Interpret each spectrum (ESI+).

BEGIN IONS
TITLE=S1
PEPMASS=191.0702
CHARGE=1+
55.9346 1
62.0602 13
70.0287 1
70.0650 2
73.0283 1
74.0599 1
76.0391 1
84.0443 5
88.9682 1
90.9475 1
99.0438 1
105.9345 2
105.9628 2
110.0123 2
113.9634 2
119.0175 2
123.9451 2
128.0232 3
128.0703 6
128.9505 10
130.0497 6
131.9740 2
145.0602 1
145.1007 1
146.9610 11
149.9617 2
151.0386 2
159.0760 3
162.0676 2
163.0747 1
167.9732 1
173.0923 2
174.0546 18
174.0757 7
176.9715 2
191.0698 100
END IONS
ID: Best ion formula, uncertain: C11H11O3+. A better scan would help confirm this. RT = 0.3 min

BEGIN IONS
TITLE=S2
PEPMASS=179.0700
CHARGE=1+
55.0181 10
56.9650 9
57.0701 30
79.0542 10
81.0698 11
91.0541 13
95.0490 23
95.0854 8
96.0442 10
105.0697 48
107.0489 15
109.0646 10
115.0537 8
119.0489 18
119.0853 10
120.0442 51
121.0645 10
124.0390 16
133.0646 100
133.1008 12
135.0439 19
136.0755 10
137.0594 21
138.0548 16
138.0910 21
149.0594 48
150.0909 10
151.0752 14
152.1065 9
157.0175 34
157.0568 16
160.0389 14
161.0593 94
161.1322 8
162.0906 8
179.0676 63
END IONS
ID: Mass differences fit H2O to 161.0593, CH2O to 149.0594, CH2O2 to 133.0646, C2H2O3 to 105.0697. Low-mass fragments fit 151.0752 C9H11O2+, 138.0548 C7H8NO2+, 124.0390 C6H6NO2+, 121.0645 C8H9O+, 119.0853 C9H11+, 115.0537 C9H7+, 109.0646 C7H9O+, 107.0489 C7H7O+, 105.0697 C8H9+, 95.0490 C6H7O+, 91.0541 C7H7+, 81.0698 C6H9+, 79.0542 C6H7+, 57.0701 C4H9+, 55.0181 C3H3O+. No confident formula. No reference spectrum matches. RT = 0.4 min

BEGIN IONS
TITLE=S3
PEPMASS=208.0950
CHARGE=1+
83.0488 6 C5H7O+
84.9595 26
93.0696 8 C7H9+
98.0599 26 C5H8NO+
101.0596 11 C5H9O2+
102.9700 8
105.0697 7 C8H9+
107.0101 18 C4H4NaO2+
108.0442 11 C6H6NO+
120.0805 26 C8H10N+ (CH5NaO3 lost)
121.0645 5 C8H9O+ (CH6NNaO2 lost)
124.0731 31 C5H11NNaO+ (C4H4O2 lost)
127.0386 6 C6H7O3+ (C3H8NNa lost)
133.0646 22 C9H9O+ (H6NNaO2 lost)
135.0438 99 C8H7O2+ (CH8NNaO lost)
136.0472 11
143.9964 14
144.0652 100 C6H10NO3+ (C3H5Na lost)
145.0633 5
147.0801 7
147.1165 6
149.0230 39
149.0957 6
150.0546 9
151.0387 7
161.0956 18
162.0889 7 C8H13NNaO+ (CH2O2 lost)
163.1116 5
166.0524 10
166.0856 8 C9H12NO2+ (H3NaO lost)
171.0804 6
180.1014 8
189.0899 8
190.0495 6
191.0696 8
208.0942 28 precursor
END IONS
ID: Best ion formula, uncertain: C9H15NNaO3+. The call may need more than this one scan. Confidence 0.64. RT = 0.4 min

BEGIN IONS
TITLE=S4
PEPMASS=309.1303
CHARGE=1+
69.0698 3
85.0282 3
95.0487 3
99.0439 3
109.1010 3
136.0616 84 C5H6N5+
139.0729 3
193.1213 3
207.0116 3
207.0655 6
212.9709 19
226.9509 13
230.9820 21
231.0649 3
245.0473 6
268.0244 4
268.1035 13 C10H14N5O4+ (C2H3N lost)
273.0753 3
286.0855 10
287.0447 6
291.1944 3
309.1300 100 precursor
END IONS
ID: C12H17N6O4+; most likely C12H16N6O4 as [M+H]+. No structure assigned. A better scan would help confirm this. Confidence 0.74. RT = 0.4 min.
Candidates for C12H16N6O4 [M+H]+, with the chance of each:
NECA, CCNC(=O)C1OC(n2cnc3c(N)ncnc32)C(O)C1O 22%
not listed 78%

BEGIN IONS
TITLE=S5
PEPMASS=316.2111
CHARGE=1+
57.0700 3
81.0697 4 C6H9+
84.0805 3
85.0647 4 C5H9O+
95.0854 2
99.0439 2
102.0911 23 C5H12NO+
115.0384 4 C5H7O3+
116.0703 3
116.1069 3 C6H14NO+
118.0860 6 C5H12NO2+
120.0654 2
123.1166 8 C9H15+
159.0647 14 C7H11O4+
176.0912 21 C7H14NO4+
179.0698 2
216.1226 70 C10H18NO4+
217.1262 5
316.2110 100 precursor
END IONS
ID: Tentatively COC(=O)CCC(=O)OCCN1C(C)(C)CC(O)CC1(C)C (C16H29NO5, [M+H]+). Confidence 0.63. RT = 0.5 min.
Candidates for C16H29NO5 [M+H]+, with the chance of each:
COC(=O)CCC(=O)OCCN1C(C)(C)CC(O)CC1(C)C 63%
C=C(CC(=O)OC)OOCCN1C(C)(C)CC(O)CC1(C)C 6%
COC(=O)CCC(=O)OCCN1C(C)(C)CCC(O)C1(C)C 3%
not listed 28%

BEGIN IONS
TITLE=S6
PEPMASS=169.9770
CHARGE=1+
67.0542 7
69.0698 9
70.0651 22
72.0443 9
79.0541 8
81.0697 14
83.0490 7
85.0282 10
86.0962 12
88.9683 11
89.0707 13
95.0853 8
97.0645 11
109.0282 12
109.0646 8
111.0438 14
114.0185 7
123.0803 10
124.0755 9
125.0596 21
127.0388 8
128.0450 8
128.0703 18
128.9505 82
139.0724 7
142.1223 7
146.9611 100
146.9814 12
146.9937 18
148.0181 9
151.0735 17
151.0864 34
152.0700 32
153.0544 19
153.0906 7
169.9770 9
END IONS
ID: Reads as iron adduct ion (FeC4H6N2O2+). A better scan would help confirm this. Confidence 0.93. RT = 0.5 min

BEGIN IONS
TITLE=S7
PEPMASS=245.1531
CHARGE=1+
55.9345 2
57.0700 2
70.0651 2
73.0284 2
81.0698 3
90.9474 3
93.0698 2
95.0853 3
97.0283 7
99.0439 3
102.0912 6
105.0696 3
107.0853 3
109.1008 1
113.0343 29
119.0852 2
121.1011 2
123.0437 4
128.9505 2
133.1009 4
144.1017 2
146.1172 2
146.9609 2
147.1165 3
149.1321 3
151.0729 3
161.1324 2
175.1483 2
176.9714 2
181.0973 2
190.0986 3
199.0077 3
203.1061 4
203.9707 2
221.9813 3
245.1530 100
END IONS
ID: Best ion formula, uncertain: C16H21O2+. RT = 0.4 min

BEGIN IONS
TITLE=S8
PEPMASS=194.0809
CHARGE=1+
67.0177 5 C4H3O+
67.0542 4 C5H7+
69.0698 8 C5H9+
79.0541 4 C6H7+
81.0334 5 C5H5O+
81.0697 11 C6H9+
84.0806 3
89.0595 4
95.0490 100 C6H7O+ (C4H5NO2 lost)
97.0282 3
105.0698 4
109.0646 12 C7H9O+ (C3H3NO2 lost)
112.0755 13 C6H10NO+ (C4H2O2 lost)
113.9634 8
121.0282 5 C7H5O2+ (C3H7NO lost)
122.0962 11 C8H12N+ (C2O3 lost)
123.0438 15 C7H7O2+ (C3H5NO lost)
128.0339 8 C5H6NO3+ (C5H6 lost)
131.9740 5
133.0647 5 C9H9O+ (CH3NO2 lost)
135.0438 9 C8H7O2+ (C2H5NO lost)
136.0390 5 C7H6NO2+ (C3H6O lost)
137.0595 26 C8H9O2+ (C2H3NO lost)
140.0340 11 C6H6NO3+ (C4H6 lost)
144.9972 4
150.0910 22 C9H12NO+ (CO2 lost)
151.0751 8 C9H11O2+ (HNCO lost)
153.0907 6
154.0495 6 C7H8NO3+ (C3H4 lost)
154.0857 6
161.0590 3
172.9917 9
178.0859 79
179.0698 11
179.0887 4
END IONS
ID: The ion is C10H12NO3+. A better scan would help confirm this. Confidence 0.95. RT = 0.5 min

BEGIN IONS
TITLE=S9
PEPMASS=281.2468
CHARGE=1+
55.0544 21 C4H7+
57.0701 23 C4H9+
67.0542 20 C5H7+
69.0699 64 C5H9+
71.0855 17 C5H11+
73.0283 22 C3H5O2+
81.0698 45 C6H9+
83.0854 62 C6H11+
93.0698 17 C7H9+
95.0854 52 C7H11+
97.0648 10 C6H9O+
97.1010 65 C7H13+
105.0698 14 C8H9+
107.0854 16 C8H11+
109.1010 32 C8H13+
111.1167 37 C8H15+
115.0388 45
119.0853 21 C9H11+
121.1010 23 C9H13+
123.1166 21 C9H15+
133.1010 27 C10H13+
135.1167 17 C10H15+
136.0616 100
137.0958 12 C9H13O+
147.1165 33 C11H15+
149.1322 21 C11H17+
151.1116 12 C10H15O+
161.1323 19
165.1270 15 C11H17O+
175.1480 17
189.1635 10
221.2257 10 C16H29+ (C2H4O2 lost)
245.2257 50 C18H29+ (2 H2O lost)
258.0912 22
263.2365 38 C18H31O+ (H2O lost)
272.0802 17
END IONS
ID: The ion is C18H33O2+. Confidence 1.00. RT = 0.4 min

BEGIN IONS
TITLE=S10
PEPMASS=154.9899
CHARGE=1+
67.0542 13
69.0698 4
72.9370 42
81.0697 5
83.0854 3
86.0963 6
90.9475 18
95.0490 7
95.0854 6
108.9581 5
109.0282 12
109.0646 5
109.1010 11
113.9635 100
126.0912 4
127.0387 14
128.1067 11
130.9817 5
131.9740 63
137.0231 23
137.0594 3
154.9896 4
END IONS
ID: Reads as iron adduct ion (FeC4H7N2O+). Confidence 0.93. RT = 0.3 min

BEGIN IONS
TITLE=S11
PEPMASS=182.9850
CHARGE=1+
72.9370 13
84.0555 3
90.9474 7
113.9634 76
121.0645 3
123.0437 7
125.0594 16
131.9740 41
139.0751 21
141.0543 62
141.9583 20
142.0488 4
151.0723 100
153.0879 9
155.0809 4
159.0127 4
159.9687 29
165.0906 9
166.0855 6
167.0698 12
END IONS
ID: Reads as iron adduct ion (FeC5H7N2O2+). Confidence 0.52. RT = 0.5 min

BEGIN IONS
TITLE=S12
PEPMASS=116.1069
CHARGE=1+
55.0545 2 C4H7+ (C2H7NO lost)
56.0497 19 C3H6N+ (C3H8O lost)
56.9649 2
57.0337 8 C3H5O+ (C3H9N lost)
57.0701 26 C4H9+ (C2H5NO lost)
69.0334 2
69.0698 9 C5H9+ (CH5NO lost)
70.0651 18 C4H8N+ (C2H6O lost)
71.0491 12 C4H7O+ (C2H7N lost)
72.0442 2 C3H6NO+ (C3H8 lost)
72.0804 2 C4H10N+ (C2H4O lost)
73.0647 2
74.0599 6 C3H8NO+ (C3H6 lost)
74.9373 1
81.0697 1
84.0442 39
84.0806 3 C5H10N+ (CH4O lost)
87.0677 1
88.0755 3 C4H10NO+ (C2H4 lost)
97.0645 2
98.0599 5
98.0962 6 C6H12N+ (H2O lost)
99.0438 8
100.1118 2
116.1068 100 precursor
END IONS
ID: The ion is C6H14NO+. Possibly formed in the source. Confidence 1.00. RT = 0.5 min

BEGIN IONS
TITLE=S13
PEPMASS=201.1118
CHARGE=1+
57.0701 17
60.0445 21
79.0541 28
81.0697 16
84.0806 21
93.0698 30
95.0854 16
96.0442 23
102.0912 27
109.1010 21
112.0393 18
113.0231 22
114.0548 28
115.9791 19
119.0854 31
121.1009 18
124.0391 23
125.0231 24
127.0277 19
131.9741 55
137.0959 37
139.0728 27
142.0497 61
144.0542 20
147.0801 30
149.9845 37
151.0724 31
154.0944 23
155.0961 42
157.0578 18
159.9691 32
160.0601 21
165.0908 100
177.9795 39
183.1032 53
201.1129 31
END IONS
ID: Mass differences fit 2 H2O to 165.0908, 3 H2O to 147.0801, CH2O2 + H2O to 137.0959. Low-mass fragments fit 142.0497 C6H8NO3+, 137.0959 C9H13O+, 121.1009 C9H13+, 113.0231 C5H5O3+, 109.1010 C8H13+, 95.0854 C7H11+, 93.0698 C7H9+, 84.0806 C5H10N+, 81.0697 C6H9+, 79.0541 C6H7+, 57.0701 C4H9+. Possible markers: 84.0806 (lysine or pipecolate immonium). No confident formula. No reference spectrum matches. RT = 0.5 min

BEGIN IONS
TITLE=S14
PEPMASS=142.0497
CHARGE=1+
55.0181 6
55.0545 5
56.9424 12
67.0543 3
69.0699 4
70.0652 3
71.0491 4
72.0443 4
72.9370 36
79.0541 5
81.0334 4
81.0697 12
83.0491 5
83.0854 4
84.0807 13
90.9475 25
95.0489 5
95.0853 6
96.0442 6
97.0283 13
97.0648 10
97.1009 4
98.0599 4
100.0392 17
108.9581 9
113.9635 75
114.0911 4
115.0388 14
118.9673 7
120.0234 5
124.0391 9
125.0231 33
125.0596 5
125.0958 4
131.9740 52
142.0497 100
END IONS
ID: The ion is C6H8NO3+. A better scan would help confirm this. RT = 0.3 min

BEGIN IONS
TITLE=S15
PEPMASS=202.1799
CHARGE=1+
62.0601 11 C2H8NO+
85.0646 2 C5H9O+
102.0911 31 C5H12NO+
123.1165 2 C9H15+ (C2H9NO2 lost)
146.1173 1 C7H16NO2+ (C4H8 lost)
202.1797 100 precursor
END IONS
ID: [M+H]+ of C11H23NO2, probably 4-Hydroxy-1-(2-hydroxyethyl)-2,2,6,6-tetramethylpiperidine, CC1(C)CC(O)CC(C)(C)N1CCO. Confidence 0.78. RT = 0.3 min.
Candidates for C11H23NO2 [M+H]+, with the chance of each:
4-Hydroxy-1-(2-hydroxyethyl)-2,2,6,6-tetramethylpiperidine, CC1(C)CC(O)CC(C)(C)N1CCO 78%
1-(2-hydroxyethyl)-2,2,5,6-tetramethylpiperidin-4-ol, CC1C(O)CC(C)(C)N(CCO)C1C 4%
1-(2-hydroxyethyl)-2,2,5,5-tetramethylpiperidin-4-ol, CC1(C)CN(CCO)C(C)(C)CC1O 4%
not listed 14%

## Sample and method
Source: Alternaria
MS platform: Q Exactive
Preparation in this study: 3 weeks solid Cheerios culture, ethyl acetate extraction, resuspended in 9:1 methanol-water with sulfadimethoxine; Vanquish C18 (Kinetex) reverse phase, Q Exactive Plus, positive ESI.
Extract: ethyl acetate
Time: 3 weeks
Method: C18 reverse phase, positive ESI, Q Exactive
Material: fungal culture extract
Study: Chemical and Genetic Fungal Diversity
